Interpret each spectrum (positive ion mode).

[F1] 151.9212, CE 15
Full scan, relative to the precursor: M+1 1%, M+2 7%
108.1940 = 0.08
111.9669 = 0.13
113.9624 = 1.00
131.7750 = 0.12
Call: Likely inorganic or metal-containing ion. A better scan would help confirm this. (p = 0.78). Eluted at 14.0 min.

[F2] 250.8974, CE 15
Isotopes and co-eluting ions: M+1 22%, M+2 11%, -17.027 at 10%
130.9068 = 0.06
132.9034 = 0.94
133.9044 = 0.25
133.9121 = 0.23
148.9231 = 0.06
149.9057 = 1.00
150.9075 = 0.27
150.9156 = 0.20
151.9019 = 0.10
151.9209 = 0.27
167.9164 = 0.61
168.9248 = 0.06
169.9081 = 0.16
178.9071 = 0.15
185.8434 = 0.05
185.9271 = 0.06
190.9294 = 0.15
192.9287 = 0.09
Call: Likely inorganic or metal-containing ion. (p = 0.80). Eluted at 14.0 min.

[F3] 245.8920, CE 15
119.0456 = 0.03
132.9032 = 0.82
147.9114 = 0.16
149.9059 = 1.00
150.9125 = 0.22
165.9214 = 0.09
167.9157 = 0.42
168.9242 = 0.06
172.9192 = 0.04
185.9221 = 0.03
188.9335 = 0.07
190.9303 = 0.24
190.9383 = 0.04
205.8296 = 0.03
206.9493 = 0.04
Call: Likely inorganic or metal-containing ion. (p = 0.80). Eluted at 13.8 min.

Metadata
Instrument: Waters SYNAPT G2-S
